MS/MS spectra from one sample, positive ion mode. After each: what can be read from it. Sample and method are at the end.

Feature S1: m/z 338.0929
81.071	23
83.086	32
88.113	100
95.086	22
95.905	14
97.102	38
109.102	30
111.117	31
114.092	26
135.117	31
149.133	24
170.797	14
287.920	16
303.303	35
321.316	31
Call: By mass alone: 135.117 C10H15+, 114.092 C6H12NO+, 111.117 C8H15+, 109.102 C8H13+, 97.102 C7H13+, 95.086 C7H11+, 88.113 C5H14N+, 83.086 C6H11+, 81.071 C6H9+. The spectrum may be mixed. Retention time: 5.2 min. CE 25.

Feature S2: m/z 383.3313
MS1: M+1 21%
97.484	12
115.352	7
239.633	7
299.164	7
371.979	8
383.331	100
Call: Tentative composition C27H43O+. A better scan would help confirm this. Retention time: 5.2 min. CE 25.

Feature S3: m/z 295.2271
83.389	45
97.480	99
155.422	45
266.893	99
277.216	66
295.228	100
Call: Tentative composition C18H31O3+. A better scan would help confirm this. Some main peaks are unassigned, so the spectrum may be mixed. The spectrum may be mixed. Retention time: 5.2 min. CE 25.

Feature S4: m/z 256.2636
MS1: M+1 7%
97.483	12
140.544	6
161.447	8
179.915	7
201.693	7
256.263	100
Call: Tentative composition C16H34NO+. Another ion of the same compound would help confirm this. Retention time: 5.2 min. CE 25.

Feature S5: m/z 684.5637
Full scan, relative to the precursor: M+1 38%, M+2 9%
89.060	100
119.086	34	C9H11+
133.086	55
220.991	23
432.416	27
548.818	21
580.657	82
635.710	25
Call: Tentatively CCCCCCCCCCCCCCCCCCOCCOCCOCCOCCOCCOCCOCCOCCOCCO or a related isomer (C36H74O10, [M+NH4]+). A better scan would help confirm this. Confidence 0.50. Retention time: 5.2 min. CE 25.
Candidates for C36H74O10 [M+NH4]+, with the chance of each: 0.30 CCCCCCCCCCCCCCCCCCOCCOCCOCCOCCOCCOCCOCCOCCOCCO; 0.70 other

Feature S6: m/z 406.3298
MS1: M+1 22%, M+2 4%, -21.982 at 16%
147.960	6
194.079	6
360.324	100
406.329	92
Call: Tentative composition C23H45NNaO3+. Retention time: 5.2 min. CE 25.

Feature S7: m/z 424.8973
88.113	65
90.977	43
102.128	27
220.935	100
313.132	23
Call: Reads as inorganic or metal-containing ion. A better scan would help confirm this. Confidence 0.78. The spectrum may be mixed. Retention time: 5.2 min. CE 25.

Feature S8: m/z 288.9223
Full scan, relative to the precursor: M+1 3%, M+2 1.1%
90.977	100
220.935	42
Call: Reads as inorganic or metal-containing ion. A better scan would help confirm this. Confidence 0.78. Retention time: 5.2 min. CE 25.

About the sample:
Sample origin: Homo sapiens
Mass spectrometer: Thermo Q Exactive Orbitrap
Material: renal cancer cells
Medium: DMEM with 10% fetal bovine serum
Genotype: STBD1 knockdown (shSTBD1)
Method: positive ion mode
Strain: RCC4
Extract: methanol-chloroform lipid extraction
Title: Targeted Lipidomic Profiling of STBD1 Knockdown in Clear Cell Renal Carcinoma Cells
